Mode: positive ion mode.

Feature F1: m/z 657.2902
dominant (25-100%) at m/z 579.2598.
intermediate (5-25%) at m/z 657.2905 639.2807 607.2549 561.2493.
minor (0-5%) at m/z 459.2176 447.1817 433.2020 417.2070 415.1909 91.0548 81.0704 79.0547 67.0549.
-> Best ion formula, uncertain: C36H41N4O8+. Confidence 0.50. Observed at 837 s.
Fragment ions: 67.0549: C5H7+; 415.1909: C27H27O4+; 607.2549: C35H35N4O6+ loss of CH6O2; 639.2807: C36H39N4O7+ loss of H2O; 657.2905: C36H41N4O8+ precursor

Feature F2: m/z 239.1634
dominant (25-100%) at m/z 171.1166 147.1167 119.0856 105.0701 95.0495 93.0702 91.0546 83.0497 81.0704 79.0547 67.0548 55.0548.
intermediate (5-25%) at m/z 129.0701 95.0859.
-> Ion C14H23O3+, likely [M+H]+ of C14H22O3; structure open. Confidence 0.76. Observed at 857 s.
Fragment ions: 55.0548: C4H7+; 67.0548: C5H7+; 79.0547: C6H7+; 81.0704: C6H9+; 83.0497: C5H7O+; 91.0546: C7H7+; 93.0702: C7H9+; 95.0495: C6H7O+; 95.0859: C7H11+; 105.0701: C8H9+; 119.0856: C9H11+; 129.0701: C10H9+; 147.1167: C11H15+ loss of C3H8O3; 171.1166: C13H15+ loss of CH8O3

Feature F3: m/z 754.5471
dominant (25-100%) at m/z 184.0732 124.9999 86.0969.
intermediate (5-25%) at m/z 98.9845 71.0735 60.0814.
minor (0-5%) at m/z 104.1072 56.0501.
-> Low-mass fragments fit 86.0969 C5H12N+, 60.0814 C3H10N+. Formula candidates: C39H82NO8P2+ 0.12. Observed at 875 s.

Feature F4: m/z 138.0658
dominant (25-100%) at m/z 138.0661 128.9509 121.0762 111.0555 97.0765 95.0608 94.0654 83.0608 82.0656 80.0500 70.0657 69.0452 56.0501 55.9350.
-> Ion C6H8N3O+, likely [M+H]+ of C6H7N3O; structure open. Confidence 0.73. Observed at 883 s.
Fragment ions: 56.0501: C3H6N+ loss of C3H2N2O; 69.0452: C3H5N2+ loss of C3H3NO; 70.0657: C4H8N+ loss of C2N2O; 80.0500: C5H6N+ loss of CH2N2O; 82.0656: C5H8N+ loss of CN2O; 83.0608: C4H7N2+ loss of C2HNO; 95.0608: C5H7N2+ loss of HNCO; 111.0555: C5H7N2O+ loss of HCN; 138.0661: C6H8N3O+ precursor

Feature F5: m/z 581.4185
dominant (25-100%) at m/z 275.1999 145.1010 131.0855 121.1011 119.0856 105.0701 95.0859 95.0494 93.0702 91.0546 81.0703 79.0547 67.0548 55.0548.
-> Composition C37H57O5+; not identified further. This scan alone may not settle the call. Confidence 0.95. Observed at 895 s.
Fragment ions: 55.0548: C4H7+; 67.0548: C5H7+; 79.0547: C6H7+; 81.0703: C6H9+; 91.0546: C7H7+; 93.0702: C7H9+; 95.0494: C6H7O+; 95.0859: C7H11+; 105.0701: C8H9+; 119.0856: C9H11+; 121.1011: C9H13+; 131.0855: C10H11+; 145.1010: C11H13+

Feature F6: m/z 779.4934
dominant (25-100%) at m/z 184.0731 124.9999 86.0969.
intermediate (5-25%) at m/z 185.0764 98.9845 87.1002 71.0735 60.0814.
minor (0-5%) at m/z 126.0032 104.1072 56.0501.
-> Low-mass fragments fit 86.0969 C5H12N+, 60.0814 C3H10N+. Observed at 898 s.

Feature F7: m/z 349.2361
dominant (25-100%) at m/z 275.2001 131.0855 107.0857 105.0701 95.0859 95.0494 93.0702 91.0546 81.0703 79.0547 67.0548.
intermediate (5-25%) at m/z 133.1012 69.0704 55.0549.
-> Composition C21H33O4+; not identified further. Confidence 1.00. Observed at 906 s.
Possible structures for C21H34O5 [M+H-H2O]+ (probability): 0.21 CCC=CCC1C(=O)C=CC1CCCCCCCC(=O)OCC(O)CO; 0.79 something else
Fragment ions: 55.0549: C4H7+; 67.0548: C5H7+; 69.0704: C5H9+; 79.0547: C6H7+; 81.0703: C6H9+; 91.0546: C7H7+; 93.0702: C7H9+; 95.0494: C6H7O+; 95.0859: C7H11+; 105.0701: C8H9+; 107.0857: C8H11+; 131.0855: C10H11+; 133.1012: C10H13+

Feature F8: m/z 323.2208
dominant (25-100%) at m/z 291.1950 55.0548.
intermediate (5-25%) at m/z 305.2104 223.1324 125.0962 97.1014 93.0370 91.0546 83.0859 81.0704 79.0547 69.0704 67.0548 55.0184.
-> Composition C19H31O4+; not identified further. Confidence 1.00. Observed at 931 s.
Fragment ions: 55.0184: C3H3O+; 55.0548: C4H7+; 67.0548: C5H7+; 69.0704: C5H9+; 79.0547: C6H7+; 81.0704: C6H9+; 83.0859: C6H11+; 91.0546: C7H7+; 97.1014: C7H13+; 125.0962: C8H13O+

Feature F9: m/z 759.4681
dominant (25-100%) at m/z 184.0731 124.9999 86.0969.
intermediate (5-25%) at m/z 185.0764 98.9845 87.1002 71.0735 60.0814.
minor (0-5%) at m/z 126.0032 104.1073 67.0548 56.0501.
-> Low-mass fragments fit 86.0969 C5H12N+, 60.0814 C3H10N+. Observed at 932 s.

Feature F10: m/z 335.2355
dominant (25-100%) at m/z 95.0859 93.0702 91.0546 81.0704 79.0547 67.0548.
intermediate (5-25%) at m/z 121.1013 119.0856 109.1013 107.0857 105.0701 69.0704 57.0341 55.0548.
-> Formula candidates: C24H31O+ 0.85. If C24H31O+: main product ions: 121.1013 C9H13+, 119.0856 C9H11+, 109.1013 C8H13+, 107.0857 C8H11+, 105.0701 C8H9+, 95.0859 C7H11+, 93.0702 C7H9+, 91.0546 C7H7+, 81.0704 C6H9+, 79.0547 C6H7+, 69.0704 C5H9+, 67.0548 C5H7+, 57.0341 C3H5O+, 55.0548 C4H7+. Observed at 934 s.

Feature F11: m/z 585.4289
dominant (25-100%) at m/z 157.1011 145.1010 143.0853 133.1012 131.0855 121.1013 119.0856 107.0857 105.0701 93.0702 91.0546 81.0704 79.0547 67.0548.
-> [M+H]+ of C40H56O3; probably Antheraxanthin, CC(C=CC=C(C)C=CC1=C(C)CC(O)CC1(C)C)=CC=CC=C(C)C=CC=C(C)C=CC12OC1(C)CC(O)CC2(C)C or a near isomer. Class: Prenol lipids. Confidence 0.79. Observed at 945 s.
Possible structures for C40H56O3 [M+H]+ (probability): 0.50 Antheraxanthin, CC(C=CC=C(C)C=CC1=C(C)CC(O)CC1(C)C)=CC=CC=C(C)C=CC=C(C)C=CC12OC1(C)CC(O)CC2(C)C; 0.14 Flavoxanthin, CC(C=CC=C(C)C=CC1C(C)=CC(O)CC1(C)C)=CC=CC=C(C)C=CC=C(C)C1C=C2C(C)(C)CC(O)CC2(C)O1; 0.07 CC(C=CC=C(C)C=CC1C(C)=CC(O)CC1(C)C)=CC=CC=C(C)C=CC=C(C)C=CC1(O)C(C)=CC(O)CC1(C)C; 0.29 something else
Fragment ions: 67.0548: C5H7+; 79.0547: C6H7+; 81.0704: C6H9+; 91.0546: C7H7+; 93.0702: C7H9+; 105.0701: C8H9+; 107.0857: C8H11+; 119.0856: C9H11+; 121.1013: C9H13+; 131.0855: C10H11+; 133.1012: C10H13+; 143.0853: C11H11+; 145.1010: C11H13+; 157.1011: C12H13+

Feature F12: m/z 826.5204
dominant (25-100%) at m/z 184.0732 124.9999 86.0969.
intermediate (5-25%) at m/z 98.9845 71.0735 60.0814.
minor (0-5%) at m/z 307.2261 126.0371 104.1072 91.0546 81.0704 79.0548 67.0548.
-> Low-mass fragments fit 86.0969 C5H12N+, 60.0814 C3H10N+. Observed at 946 s.

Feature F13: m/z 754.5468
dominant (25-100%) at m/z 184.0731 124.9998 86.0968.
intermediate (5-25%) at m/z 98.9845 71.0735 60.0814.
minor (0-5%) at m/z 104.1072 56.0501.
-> Low-mass fragments fit 86.0968 C5H12N+, 60.0814 C3H10N+. Observed at 948 s.

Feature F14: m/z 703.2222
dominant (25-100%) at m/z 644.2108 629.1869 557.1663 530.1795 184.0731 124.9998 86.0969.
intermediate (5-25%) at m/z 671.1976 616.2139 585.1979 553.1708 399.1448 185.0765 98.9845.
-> Precursor loses C6H10O4 to 557.1663. Low-mass fragments fit 86.0969 C5H12N+. Observed at 948 s.

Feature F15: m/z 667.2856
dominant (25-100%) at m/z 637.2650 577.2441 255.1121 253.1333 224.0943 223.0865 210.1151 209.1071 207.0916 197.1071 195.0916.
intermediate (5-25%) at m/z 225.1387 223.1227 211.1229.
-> No annotation. Observed at 958 s.

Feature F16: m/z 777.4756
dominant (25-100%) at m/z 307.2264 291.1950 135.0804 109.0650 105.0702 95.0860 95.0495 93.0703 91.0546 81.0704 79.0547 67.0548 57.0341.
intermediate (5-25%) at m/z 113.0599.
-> Best ion formula, uncertain: C43H69O12+. Confidence 0.81. Observed at 991 s.
Fragment ions: 57.0341: C3H5O+; 67.0548: C5H7+; 79.0547: C6H7+; 81.0704: C6H9+; 91.0546: C7H7+; 93.0703: C7H9+; 95.0495: C6H7O+; 95.0860: C7H11+; 105.0702: C8H9+; 109.0650: C7H9O+; 113.0599: C6H9O2+; 135.0804: C9H11O+; 307.2264: C19H31O3+

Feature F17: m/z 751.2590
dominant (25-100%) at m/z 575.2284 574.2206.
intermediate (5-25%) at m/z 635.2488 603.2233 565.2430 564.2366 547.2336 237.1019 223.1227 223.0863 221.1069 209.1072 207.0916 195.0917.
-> Precursor loses C6H8O6 to 575.2284. Observed at 997 s.

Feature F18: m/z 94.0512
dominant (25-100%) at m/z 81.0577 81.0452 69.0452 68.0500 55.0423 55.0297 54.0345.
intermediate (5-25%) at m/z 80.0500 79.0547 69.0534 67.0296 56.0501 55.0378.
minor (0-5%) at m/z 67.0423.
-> Low-mass fragments fit 81.0452 C4H5N2+, 80.0500 C5H6N+, 67.0296 C3H3N2+, 56.0501 C3H6N+, 55.0297 C2H3N2+. Observed at 1008 s.

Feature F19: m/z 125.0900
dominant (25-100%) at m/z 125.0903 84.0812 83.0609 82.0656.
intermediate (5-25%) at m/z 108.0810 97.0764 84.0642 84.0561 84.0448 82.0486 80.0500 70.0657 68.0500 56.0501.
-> Unknown. Observed at 1017 s.

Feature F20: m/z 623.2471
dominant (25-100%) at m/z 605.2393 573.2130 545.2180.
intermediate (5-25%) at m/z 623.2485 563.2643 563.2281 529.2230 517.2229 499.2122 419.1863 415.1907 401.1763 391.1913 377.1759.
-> Ion C34H39O11+, likely [M+H]+ of C34H38O11; structure open. Confidence 0.75. Observed at 1017 s.
Fragment ions: 377.1759: C24H25O4+; 391.1913: C25H27O4+; 401.1763: C26H25O4+; 415.1907: C27H27O4+; 419.1863: C26H27O5+; 499.2122: C31H31O6+; 517.2229: C31H33O7+; 529.2230: C32H33O7+ loss of C2H6O4; 545.2180: C32H33O8+ loss of C2H6O3; 563.2281: C32H35O9+ loss of C2H4O2; 573.2130: C33H33O9+ loss of CH6O2; 605.2393: C34H37O10+ loss of H2O; 623.2485: C34H39O11+ precursor

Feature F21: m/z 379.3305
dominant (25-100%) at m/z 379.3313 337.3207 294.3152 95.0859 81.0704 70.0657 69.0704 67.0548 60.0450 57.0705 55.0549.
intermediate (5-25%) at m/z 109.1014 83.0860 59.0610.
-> Precursor loses C2H2O to 337.3207. Low-mass fragments fit 109.1014 C8H13+, 95.0859 C7H11+, 83.0860 C6H11+, 81.0704 C6H9+, 70.0657 C4H8N+, 69.0704 C5H9+, 67.0548 C5H7+, 60.0450 C2H6NO+, 59.0610 C2H7N2+, 57.0705 C4H9+, 55.0549 C4H7+. Observed at 1037 s.

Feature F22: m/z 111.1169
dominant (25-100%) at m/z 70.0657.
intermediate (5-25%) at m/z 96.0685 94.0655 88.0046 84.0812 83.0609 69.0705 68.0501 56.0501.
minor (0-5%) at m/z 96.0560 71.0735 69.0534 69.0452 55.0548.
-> Precursor loses C3H6 to 69.0705. Low-mass fragments fit 69.0705 C5H9+. Observed at 1038 s.

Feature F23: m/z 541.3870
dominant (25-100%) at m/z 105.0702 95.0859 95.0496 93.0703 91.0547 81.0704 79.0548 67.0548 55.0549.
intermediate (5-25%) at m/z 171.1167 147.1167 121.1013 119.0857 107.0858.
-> Best ion formula, uncertain: C34H53O5+. Observed at 1061 s.
Fragment ions: 55.0549: C4H7+; 67.0548: C5H7+; 79.0548: C6H7+; 81.0704: C6H9+; 91.0547: C7H7+; 93.0703: C7H9+; 95.0496: C6H7O+; 95.0859: C7H11+; 105.0702: C8H9+; 107.0858: C8H11+; 119.0857: C9H11+; 121.1013: C9H13+; 147.1167: C11H15+; 171.1167: C13H15+

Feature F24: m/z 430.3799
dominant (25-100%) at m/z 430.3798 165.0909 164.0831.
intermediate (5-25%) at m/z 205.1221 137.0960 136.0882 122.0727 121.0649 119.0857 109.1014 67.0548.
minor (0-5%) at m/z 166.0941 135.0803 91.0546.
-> Low-mass fragments fit 121.0649 C8H9O+, 119.0857 C9H11+, 109.1014 C8H13+, 67.0548 C5H7+. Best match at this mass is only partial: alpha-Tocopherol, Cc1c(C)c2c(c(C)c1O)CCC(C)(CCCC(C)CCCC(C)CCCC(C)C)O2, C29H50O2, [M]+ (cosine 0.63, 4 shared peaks). Observed at 1066 s.

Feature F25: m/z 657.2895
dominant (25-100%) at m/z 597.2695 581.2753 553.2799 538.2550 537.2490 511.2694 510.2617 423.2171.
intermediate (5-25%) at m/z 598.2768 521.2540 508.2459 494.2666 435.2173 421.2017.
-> Best ion formula, uncertain: C36H41N4O8+. Confidence 0.71. Observed at 1122 s.
Fragment ions: 421.2017: C26H29O5+; 423.2171: C26H31O5+; 494.2666: C28H36N3O5+; 508.2459: C28H34N3O6+; 510.2617: C28H36N3O6+

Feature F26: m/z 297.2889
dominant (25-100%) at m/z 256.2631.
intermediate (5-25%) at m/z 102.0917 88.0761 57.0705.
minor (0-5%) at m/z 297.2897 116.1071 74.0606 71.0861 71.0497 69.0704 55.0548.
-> Best ion formula, uncertain: C18H37N2O+. Observed at 1138 s.

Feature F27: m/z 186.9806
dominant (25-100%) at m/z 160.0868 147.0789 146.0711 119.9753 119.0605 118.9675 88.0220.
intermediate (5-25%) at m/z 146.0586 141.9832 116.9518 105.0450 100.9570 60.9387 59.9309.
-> No annotation. Observed at 1142 s.

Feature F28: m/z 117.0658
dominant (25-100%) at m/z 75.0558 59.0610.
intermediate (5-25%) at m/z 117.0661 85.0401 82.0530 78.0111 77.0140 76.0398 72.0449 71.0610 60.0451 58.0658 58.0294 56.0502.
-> Ion C4H9N2O2+, likely [M+H]+ of C4H8N2O2; structure open. Confidence 0.89. Observed at 1144 s.
Possible structures for C4H8N2O2 [M+H]+ (probability): 0.13 CC(=O)NNC(C)=O; 0.04 N-Acetylglycinamide, CC(=O)NCC(N)=O; 0.83 something else
Fragment ions: 56.0502: C3H6N+ loss of CH3NO2; 58.0294: C2H4NO+ loss of C2H5NO; 58.0658: C3H8N+ loss of CHNO2; 59.0610: C2H7N2+ loss of C2H2O2; 60.0451: C2H6NO+ loss of C2H3NO; 71.0610: C3H7N2+ loss of CH2O2; 72.0449: C3H6NO+ loss of CH3NO; 75.0558: C2H7N2O+ loss of C2H2O; 76.0398: C2H6NO2+ loss of C2H3N; 85.0401: C3H5N2O+ loss of CH4O; 117.0661: C4H9N2O2+ precursor

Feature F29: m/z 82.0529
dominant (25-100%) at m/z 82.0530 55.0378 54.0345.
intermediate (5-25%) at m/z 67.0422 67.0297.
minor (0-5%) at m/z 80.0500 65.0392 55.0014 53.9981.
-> Low-mass fragments fit 67.0297 C3H3N2+, 54.0345 C3H4N+. Observed at 1154 s.

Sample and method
Organism or sample type: Arabidopsis thaliana
Instrument: Q Exactive
Preparation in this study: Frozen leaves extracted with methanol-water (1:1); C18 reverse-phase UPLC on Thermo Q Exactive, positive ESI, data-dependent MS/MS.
Material: leaves
Genotype: sulfotransferase 2a mutant
Treatment: wounding
Setting: far-red enriched light
Extract: methanol-water (1:1)
Method: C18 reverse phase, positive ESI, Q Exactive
Time: 6 h after wounding
Study: Athaliana WT mutant 0-6h positive mode
